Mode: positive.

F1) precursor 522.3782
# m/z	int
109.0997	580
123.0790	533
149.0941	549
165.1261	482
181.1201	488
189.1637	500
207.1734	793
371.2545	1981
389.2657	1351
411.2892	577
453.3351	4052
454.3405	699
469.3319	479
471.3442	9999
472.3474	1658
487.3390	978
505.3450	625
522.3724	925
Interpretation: C30H52NO6+; most likely C30H48O6 as [M+NH4]+. No structure assigned. RT 278 s.

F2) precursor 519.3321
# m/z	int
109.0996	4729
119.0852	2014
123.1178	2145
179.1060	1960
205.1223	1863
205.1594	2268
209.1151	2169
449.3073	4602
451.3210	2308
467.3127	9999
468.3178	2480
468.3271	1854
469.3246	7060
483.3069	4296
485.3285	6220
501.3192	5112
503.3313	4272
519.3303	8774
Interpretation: Tentative composition C30H47O7+. RT 306 s.

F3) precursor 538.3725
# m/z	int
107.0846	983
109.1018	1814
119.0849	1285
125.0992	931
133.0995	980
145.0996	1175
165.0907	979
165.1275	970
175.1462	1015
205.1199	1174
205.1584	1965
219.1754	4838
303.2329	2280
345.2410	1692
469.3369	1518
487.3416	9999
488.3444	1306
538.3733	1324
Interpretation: C30H52NO7+; most likely C30H48O7 as [M+NH4]+. No structure assigned. A better scan would help confirm this. RT 286 s.
Peak formulas, by exact mass: m/z 538.3733 C30H52NO7+ precursor; m/z 345.2410 C22H33O3+; m/z 303.2329 C20H31O2+; m/z 219.1754 C15H23O+; m/z 205.1584 C14H21O+; m/z 205.1199 C13H17O2+; m/z 175.1462 C13H19+; m/z 165.1275 C11H17O+; m/z 165.0907 C10H13O2+; m/z 145.0996 C11H13+; m/z 119.0849 C9H11+; m/z 109.1018 C8H13+; m/z 107.0846 C8H11+

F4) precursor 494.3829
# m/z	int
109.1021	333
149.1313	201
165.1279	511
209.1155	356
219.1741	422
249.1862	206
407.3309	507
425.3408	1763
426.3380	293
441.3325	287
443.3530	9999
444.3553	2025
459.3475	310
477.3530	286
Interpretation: Tentative composition C29H52NO5+. RT 285 s.

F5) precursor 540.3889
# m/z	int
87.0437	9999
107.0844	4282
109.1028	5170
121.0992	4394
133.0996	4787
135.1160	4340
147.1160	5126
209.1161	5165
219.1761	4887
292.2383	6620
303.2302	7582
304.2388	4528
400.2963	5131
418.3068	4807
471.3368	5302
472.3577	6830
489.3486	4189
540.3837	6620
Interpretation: Ion formula C30H54NO7+; adduct and structure open. A better scan would help confirm this. RT 283 s.
Peak formulas, by exact mass: m/z 540.3837 C30H54NO7+ precursor; m/z 472.3577 C26H50NO6+; m/z 303.2302 C20H31O2+; m/z 219.1761 C15H23O+; m/z 209.1161 C12H17O3+; m/z 147.1160 C11H15+; m/z 135.1160 C10H15+; m/z 109.1028 C8H13+; m/z 107.0844 C8H11+; m/z 87.0437 C4H7O2+

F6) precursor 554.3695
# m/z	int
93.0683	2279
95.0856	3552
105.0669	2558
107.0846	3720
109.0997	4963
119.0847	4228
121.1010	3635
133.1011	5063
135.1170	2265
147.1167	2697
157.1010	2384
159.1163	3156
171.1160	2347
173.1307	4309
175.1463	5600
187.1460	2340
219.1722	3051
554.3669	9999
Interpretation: Tentative composition C30H52NO8+. A better scan would help confirm this. RT 278 s.
Peak formulas, by exact mass: m/z 554.3669 C30H52NO8+ precursor; m/z 219.1722 C15H23O+; m/z 187.1460 C14H19+; m/z 175.1463 C13H19+; m/z 173.1307 C13H17+; m/z 171.1160 C13H15+; m/z 159.1163 C12H15+; m/z 157.1010 C12H13+; m/z 147.1167 C11H15+; m/z 135.1170 C10H15+; m/z 119.0847 C9H11+; m/z 109.0997 C8H13+; m/z 107.0846 C8H11+; m/z 95.0856 C7H11+; m/z 93.0683 C7H9+
Possible structures for C30H48O8 [M+NH4]+ (probability): Pladienolide B, CCC(O)C(C)C1OC1CC(C)C=CC=C(C)C1OC(=O)CC(O)CCC(C)(O)C(OC(C)=O)C=CC1C (11%); none of these (89%)

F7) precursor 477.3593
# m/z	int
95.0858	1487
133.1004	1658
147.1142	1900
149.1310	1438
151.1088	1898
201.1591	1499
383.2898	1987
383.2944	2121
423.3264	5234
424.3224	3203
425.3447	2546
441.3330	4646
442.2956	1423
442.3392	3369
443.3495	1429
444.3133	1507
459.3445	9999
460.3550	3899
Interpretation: Tentative composition C29H49O5+. RT 281 s.
Peak formulas, by exact mass: m/z 459.3445 C29H47O4+; m/z 441.3330 C29H45O3+; m/z 423.3264 C29H43O2+; m/z 383.2944 C26H39O2+; m/z 383.2898 C26H39O2+; m/z 95.0858 C7H11+

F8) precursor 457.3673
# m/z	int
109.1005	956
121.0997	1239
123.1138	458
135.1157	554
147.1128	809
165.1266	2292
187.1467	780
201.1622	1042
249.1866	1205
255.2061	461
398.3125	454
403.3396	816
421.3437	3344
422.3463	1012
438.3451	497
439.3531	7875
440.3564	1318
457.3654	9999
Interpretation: C30H49O3+; most likely C30H48O3 as [M+H]+. No structure assigned. RT 308 s.
Peak formulas, by exact mass: m/z 457.3654 C30H49O3+ precursor; m/z 439.3531 C30H47O2+; m/z 421.3437 C30H45O+; m/z 403.3396 C30H43+; m/z 249.1866 C16H25O2+; m/z 201.1622 C15H21+; m/z 187.1467 C14H19+; m/z 165.1266 C11H17O+; m/z 135.1157 C10H15+; m/z 109.1005 C8H13+

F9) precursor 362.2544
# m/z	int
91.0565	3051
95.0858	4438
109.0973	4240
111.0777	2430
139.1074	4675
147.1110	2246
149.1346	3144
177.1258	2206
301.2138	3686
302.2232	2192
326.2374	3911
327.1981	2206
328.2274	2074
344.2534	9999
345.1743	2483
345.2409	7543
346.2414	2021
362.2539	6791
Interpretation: Fragments with one fitting formula: 147.1110 C6H15N2O2+. RT 309 s.

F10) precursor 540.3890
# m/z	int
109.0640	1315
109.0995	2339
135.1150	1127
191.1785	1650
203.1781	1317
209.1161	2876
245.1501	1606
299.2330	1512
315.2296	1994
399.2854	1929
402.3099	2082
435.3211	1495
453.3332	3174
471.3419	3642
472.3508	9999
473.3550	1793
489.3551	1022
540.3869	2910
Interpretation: Ion formula C30H54NO7+; adduct and structure open. A better scan would help confirm this. RT 310 s.

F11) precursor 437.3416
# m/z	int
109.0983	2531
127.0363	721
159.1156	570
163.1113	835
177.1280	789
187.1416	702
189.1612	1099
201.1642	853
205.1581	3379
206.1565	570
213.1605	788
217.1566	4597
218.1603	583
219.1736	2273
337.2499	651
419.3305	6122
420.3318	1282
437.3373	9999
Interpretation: Tentative composition C30H45O2+. RT 312 s.
Peak formulas, by exact mass: m/z 437.3373 C30H45O2+ precursor; m/z 419.3305 C30H43O+; m/z 337.2499 C24H33O+; m/z 219.1736 C15H23O+; m/z 217.1566 C15H21O+; m/z 205.1581 C14H21O+; m/z 201.1642 C15H21+; m/z 189.1612 C14H21+; m/z 177.1280 C12H17O+; m/z 163.1113 C11H15O+; m/z 159.1156 C12H15+

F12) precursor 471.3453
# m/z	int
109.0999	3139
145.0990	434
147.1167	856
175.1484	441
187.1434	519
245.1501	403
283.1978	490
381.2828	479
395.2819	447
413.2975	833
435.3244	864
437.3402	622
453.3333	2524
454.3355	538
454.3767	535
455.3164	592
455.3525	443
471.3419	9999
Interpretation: Tentative composition C30H47O4+. RT 311 s.
Peak formulas, by exact mass: m/z 471.3419 C30H47O4+ precursor; m/z 455.3164 C29H43O4+; m/z 453.3333 C30H45O3+; m/z 435.3244 C30H43O2+; m/z 175.1484 C13H19+; m/z 147.1167 C11H15+; m/z 145.0990 C11H13+; m/z 109.0999 C8H13+

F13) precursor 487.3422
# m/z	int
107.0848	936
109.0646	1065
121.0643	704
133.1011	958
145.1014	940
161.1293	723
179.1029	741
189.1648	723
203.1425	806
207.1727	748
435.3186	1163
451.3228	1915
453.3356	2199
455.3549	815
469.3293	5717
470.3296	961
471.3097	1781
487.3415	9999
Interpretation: C30H47O5+; most likely C30H46O5 as [M+H]+. No structure assigned. RT 299 s.
Peak formulas, by exact mass: m/z 487.3415 C30H47O5+ precursor; m/z 471.3097 C29H43O5+; m/z 469.3293 C30H45O4+; m/z 451.3228 C30H43O3+; m/z 207.1727 C14H23O+; m/z 203.1425 C14H19O+; m/z 189.1648 C14H21+; m/z 145.1014 C11H13+; m/z 121.0643 C8H9O+; m/z 109.0646 C7H9O+; m/z 107.0848 C8H11+

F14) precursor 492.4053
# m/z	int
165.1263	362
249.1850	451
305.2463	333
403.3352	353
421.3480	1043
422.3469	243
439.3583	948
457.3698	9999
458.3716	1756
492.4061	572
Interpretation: C30H54NO4+; most likely C30H50O4 as [M+NH4]+. No structure assigned. RT 300 s.
Peak formulas, by exact mass: m/z 492.4061 C30H54NO4+ precursor; m/z 457.3698 C30H49O3+; m/z 439.3583 C30H47O2+; m/z 421.3480 C30H45O+; m/z 249.1850 C16H25O2+
Possible structures for C30H50O4 [M+NH4]+ (probability): eichlerianic acid, C=C(C)C1CCC2(C)C(CCC3C(C4(C)CCC(C(C)(C)O)O4)CCC32C)C1(C)CCC(=O)O (5%); Bryodulcosigenin, CC(CCC(O)C(C)(C)O)C1CCC2(C)C3CC=C4C(CCC(O)C4(C)C)C3(C)C(=O)CC12C (4%); Soyasapogenol A, CC1(C)CC2C3=CCC4C5(C)CCC(O)C(C)(CO)C5CCC4(C)C3(C)CCC2(C)C(O)C1O (4%); none of these (87%)

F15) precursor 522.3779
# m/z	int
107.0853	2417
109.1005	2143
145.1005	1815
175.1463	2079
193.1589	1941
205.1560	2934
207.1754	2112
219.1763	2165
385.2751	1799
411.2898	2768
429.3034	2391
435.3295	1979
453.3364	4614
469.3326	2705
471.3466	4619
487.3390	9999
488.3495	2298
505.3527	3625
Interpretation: Tentative composition C30H52NO6+. RT 293 s.
Peak formulas, by exact mass: m/z 505.3527 C30H49O6+; m/z 487.3390 C30H47O5+; m/z 469.3326 C30H45O4+; m/z 429.3034 C27H41O4+; m/z 411.2898 C27H39O3+; m/z 219.1763 C15H23O+; m/z 207.1754 C14H23O+; m/z 205.1560 C14H21O+; m/z 193.1589 C13H21O+; m/z 175.1463 C13H19+; m/z 145.1005 C11H13+; m/z 109.1005 C8H13+; m/z 107.0853 C8H11+

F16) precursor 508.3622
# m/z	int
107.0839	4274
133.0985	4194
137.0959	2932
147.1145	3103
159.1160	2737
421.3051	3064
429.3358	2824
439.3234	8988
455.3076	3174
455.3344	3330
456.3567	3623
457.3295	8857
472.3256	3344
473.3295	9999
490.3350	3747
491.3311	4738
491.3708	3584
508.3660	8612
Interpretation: Precursor loses NH3 to 491.3311. RT 289 s.

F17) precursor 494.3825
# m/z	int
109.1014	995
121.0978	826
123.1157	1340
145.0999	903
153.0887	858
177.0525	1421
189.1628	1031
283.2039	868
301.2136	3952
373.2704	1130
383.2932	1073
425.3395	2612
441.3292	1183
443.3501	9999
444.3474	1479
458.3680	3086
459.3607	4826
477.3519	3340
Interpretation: Tentative composition C29H52NO5+. RT 311 s.

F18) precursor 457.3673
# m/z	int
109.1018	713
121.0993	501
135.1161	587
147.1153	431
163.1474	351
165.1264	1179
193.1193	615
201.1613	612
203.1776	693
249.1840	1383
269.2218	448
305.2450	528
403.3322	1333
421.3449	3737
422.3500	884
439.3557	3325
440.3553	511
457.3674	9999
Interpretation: C30H49O3+; most likely C30H48O3 as [M+H]+. No structure assigned. RT 295 s.
Peak formulas, by exact mass: m/z 457.3674 C30H49O3+ precursor; m/z 439.3557 C30H47O2+; m/z 421.3449 C30H45O+; m/z 403.3322 C30H43+; m/z 305.2450 C20H33O2+; m/z 249.1840 C16H25O2+; m/z 203.1776 C15H23+; m/z 201.1613 C15H21+; m/z 165.1264 C11H17O+; m/z 163.1474 C12H19+; m/z 147.1153 C11H15+; m/z 135.1161 C10H15+; m/z 109.1018 C8H13+

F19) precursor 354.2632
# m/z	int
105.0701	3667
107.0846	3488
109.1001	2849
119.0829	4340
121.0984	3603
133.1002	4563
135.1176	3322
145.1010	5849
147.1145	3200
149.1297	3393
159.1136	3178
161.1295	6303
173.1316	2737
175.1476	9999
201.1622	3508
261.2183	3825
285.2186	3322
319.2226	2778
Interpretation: C20H36NO4+; most likely C20H32O4 as [M+NH4]+. No structure assigned. RT 311 s.
Peak formulas, by exact mass: m/z 319.2226 C20H31O3+; m/z 261.2183 C18H29O+; m/z 175.1476 C13H19+; m/z 173.1316 C13H17+; m/z 145.1010 C11H13+; m/z 135.1176 C10H15+; m/z 109.1001 C8H13+; m/z 107.0846 C8H11+; m/z 105.0701 C8H9+

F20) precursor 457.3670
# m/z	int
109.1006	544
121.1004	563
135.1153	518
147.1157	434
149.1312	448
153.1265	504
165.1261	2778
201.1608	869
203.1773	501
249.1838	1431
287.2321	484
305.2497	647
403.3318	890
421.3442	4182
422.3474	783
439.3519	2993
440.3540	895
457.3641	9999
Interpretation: C30H49O3+; most likely C30H48O3 as [M+H]+. No structure assigned. RT 310 s.
Peak formulas, by exact mass: m/z 457.3641 C30H49O3+ precursor; m/z 439.3519 C30H47O2+; m/z 421.3442 C30H45O+; m/z 403.3318 C30H43+; m/z 305.2497 C20H33O2+; m/z 249.1838 C16H25O2+; m/z 203.1773 C15H23+; m/z 165.1261 C11H17O+; m/z 153.1265 C10H17O+; m/z 147.1157 C11H15+; m/z 135.1153 C10H15+; m/z 109.1006 C8H13+

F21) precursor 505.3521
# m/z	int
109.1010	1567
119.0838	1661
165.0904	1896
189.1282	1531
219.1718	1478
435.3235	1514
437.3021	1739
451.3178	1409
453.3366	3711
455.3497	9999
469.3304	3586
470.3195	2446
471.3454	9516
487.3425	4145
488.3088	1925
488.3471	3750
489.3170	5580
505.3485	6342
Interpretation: Ion formula C30H49O6+; adduct and structure open. RT 289 s.
Peak formulas, by exact mass: m/z 505.3485 C30H49O6+ precursor; m/z 489.3170 C29H45O6+; m/z 487.3425 C30H47O5+; m/z 469.3304 C30H45O4+; m/z 451.3178 C30H43O3+; m/z 437.3021 C29H41O3+; m/z 219.1718 C15H23O+; m/z 189.1282 C13H17O+; m/z 165.0904 C10H13O2+; m/z 119.0838 C9H11+; m/z 109.1010 C8H13+

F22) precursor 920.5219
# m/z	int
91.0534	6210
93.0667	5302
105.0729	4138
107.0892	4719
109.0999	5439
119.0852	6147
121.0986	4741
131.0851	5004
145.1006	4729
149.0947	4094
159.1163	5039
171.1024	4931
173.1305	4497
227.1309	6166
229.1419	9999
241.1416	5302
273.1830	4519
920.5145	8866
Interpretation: No confident match or formula. RT 299 s.

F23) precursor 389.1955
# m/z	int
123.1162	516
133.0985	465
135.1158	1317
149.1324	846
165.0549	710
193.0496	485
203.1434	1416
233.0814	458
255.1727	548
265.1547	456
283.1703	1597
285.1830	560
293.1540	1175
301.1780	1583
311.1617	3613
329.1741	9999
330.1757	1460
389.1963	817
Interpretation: C22H29O6+; most likely C22H28O6 as [M+H]+. No structure assigned. A better scan would help confirm this. RT 281 s.
Peak formulas, by exact mass: m/z 389.1963 C22H29O6+ precursor; m/z 329.1741 C20H25O4+; m/z 311.1617 C20H23O3+; m/z 301.1780 C19H25O3+; m/z 293.1540 C20H21O2+; m/z 285.1830 C19H25O2+; m/z 283.1703 C19H23O2+; m/z 255.1727 C18H23O+; m/z 233.0814 C13H13O4+; m/z 203.1434 C14H19O+; m/z 193.0496 C10H9O4+; m/z 165.0549 C9H9O3+; m/z 135.1158 C10H15+; m/z 123.1162 C9H15+

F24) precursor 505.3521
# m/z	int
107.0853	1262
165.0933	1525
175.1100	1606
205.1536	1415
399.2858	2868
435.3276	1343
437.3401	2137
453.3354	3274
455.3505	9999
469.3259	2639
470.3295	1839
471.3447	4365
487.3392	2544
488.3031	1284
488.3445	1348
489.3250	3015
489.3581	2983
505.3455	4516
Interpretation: Tentative composition C30H49O6+. RT 299 s.

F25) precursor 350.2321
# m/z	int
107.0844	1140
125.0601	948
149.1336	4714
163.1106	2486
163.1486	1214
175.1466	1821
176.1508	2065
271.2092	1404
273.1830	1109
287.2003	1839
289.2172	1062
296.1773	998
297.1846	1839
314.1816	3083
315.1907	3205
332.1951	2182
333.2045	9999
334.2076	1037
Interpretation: Tentative composition C20H32NO4+. A better scan would help confirm this. RT 285 s.
Peak formulas, by exact mass: m/z 333.2045 C20H29O4+; m/z 297.1846 C20H25O2+; m/z 289.2172 C19H29O2+; m/z 287.2003 C19H27O2+; m/z 273.1830 C18H25O2+; m/z 175.1466 C13H19+; m/z 163.1486 C12H19+; m/z 163.1106 C11H15O+; m/z 125.0601 C7H9O2+; m/z 107.0844 C8H11+

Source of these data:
Source: Euphorbia milii
Instrument: Maxis II q-TOF
Preparation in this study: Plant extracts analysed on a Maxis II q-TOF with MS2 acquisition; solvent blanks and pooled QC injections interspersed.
Study: Various plant parts
MassIVE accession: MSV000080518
